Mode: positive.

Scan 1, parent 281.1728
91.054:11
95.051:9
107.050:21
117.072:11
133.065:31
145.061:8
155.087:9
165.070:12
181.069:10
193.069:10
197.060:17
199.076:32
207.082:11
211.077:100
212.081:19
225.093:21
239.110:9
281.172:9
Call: Best ion formula, uncertain: C16H25O4+. The call may need more than this one scan. Much of the strong signal is not assigned to this ion. Retention 5.7 min.

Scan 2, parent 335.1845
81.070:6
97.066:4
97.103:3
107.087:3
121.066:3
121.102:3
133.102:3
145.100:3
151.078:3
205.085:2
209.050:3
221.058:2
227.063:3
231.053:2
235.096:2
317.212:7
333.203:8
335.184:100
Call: Best ion formula, uncertain: C17H28NaO5+. A better scan would help confirm this. Retention 5.8 min.
Peak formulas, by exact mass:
335.184: precursor
235.096: C11H16NaO4+
205.085: C10H14NaO3+
151.078: C9H11O2+
133.102: C10H13+
121.102: C9H13+
121.066: C8H9O+
107.087: C8H11+
97.103: C7H13+
97.066: C6H9O+
81.070: C6H9+

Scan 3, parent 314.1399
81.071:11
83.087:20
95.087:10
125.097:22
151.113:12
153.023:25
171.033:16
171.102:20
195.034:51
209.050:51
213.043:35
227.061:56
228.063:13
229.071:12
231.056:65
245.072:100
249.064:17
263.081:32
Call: Fragments with one fitting formula: 95.087 C7H11+, 83.087 C6H11+, 81.071 C6H9+. Retention 6.2 min.

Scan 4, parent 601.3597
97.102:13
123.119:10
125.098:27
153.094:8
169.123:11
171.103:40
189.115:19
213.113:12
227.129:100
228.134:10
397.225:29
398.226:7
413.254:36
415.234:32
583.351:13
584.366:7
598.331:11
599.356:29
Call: Losses from the precursor: H2O to 583.351. Fragments with one fitting formula: 97.102 C7H13+. Retention 6.8 min.

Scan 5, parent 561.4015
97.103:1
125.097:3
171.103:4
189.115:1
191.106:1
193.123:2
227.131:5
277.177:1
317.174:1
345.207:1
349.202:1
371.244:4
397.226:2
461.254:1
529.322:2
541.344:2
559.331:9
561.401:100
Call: Fragments with one fitting formula: 97.103 C7H13+. Retention 7.5 min.

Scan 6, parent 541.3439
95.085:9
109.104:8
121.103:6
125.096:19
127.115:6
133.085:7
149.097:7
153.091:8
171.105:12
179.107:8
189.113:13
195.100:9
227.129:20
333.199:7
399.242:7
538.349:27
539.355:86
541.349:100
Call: Fragments with one fitting formula: 121.103 C9H13+. Retention 7.6 min.

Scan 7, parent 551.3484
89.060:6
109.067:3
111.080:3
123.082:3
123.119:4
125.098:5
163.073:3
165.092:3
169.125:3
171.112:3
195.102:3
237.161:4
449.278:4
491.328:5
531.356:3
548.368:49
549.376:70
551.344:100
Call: Fragments with one fitting formula: 125.098 C8H13O+, 123.119 C9H15+, 89.060 C4H9O2+. Retention 8.2 min.

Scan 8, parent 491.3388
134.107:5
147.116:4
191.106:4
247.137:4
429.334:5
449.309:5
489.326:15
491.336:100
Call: Best ion formula, uncertain: C27H48NaO6+. A better scan would help confirm this. Retention 8.6 min.

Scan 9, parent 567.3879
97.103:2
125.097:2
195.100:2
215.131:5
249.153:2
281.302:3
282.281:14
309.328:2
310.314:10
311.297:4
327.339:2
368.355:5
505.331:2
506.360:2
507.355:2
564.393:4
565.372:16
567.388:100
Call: Fragments with one fitting formula: 97.103 C7H13+. Retention 8.6 min.

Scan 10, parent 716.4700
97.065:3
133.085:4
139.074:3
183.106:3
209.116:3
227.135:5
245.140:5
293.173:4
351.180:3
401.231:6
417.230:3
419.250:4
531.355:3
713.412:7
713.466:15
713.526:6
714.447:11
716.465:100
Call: Best ion formula, uncertain: C34H70NO12S+. A better scan would help confirm this. Retention 8.8 min.

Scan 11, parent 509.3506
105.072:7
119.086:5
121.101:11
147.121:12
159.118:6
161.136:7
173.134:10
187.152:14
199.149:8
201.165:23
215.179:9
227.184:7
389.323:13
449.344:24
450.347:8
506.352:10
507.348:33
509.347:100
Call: Fragments with one fitting formula: 159.118 C12H15+, 119.086 C9H11+. Retention 9.0 min.

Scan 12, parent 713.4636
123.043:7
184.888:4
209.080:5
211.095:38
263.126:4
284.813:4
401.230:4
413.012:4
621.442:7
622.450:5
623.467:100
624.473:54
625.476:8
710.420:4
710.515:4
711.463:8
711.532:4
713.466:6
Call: Candidate ion formulas, none certain: C40H66NaO9+, score 0.24; C42H65O9+, score 0.14. Retention 9.8 min.

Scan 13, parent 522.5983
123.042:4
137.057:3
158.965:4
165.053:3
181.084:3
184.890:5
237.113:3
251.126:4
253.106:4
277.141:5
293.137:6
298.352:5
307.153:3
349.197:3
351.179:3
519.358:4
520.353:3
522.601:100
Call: Best ion formula, uncertain: C36H76N+. A better scan would help confirm this. Retention 12.5 min.

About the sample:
Organism or sample type: Homo sapiens
Mass spectrometer: maXis
Study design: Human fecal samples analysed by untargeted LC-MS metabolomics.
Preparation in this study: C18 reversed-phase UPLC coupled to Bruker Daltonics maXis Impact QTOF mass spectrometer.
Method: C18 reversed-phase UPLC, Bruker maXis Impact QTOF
Material: feces
Title: ONR - Human- QTOF
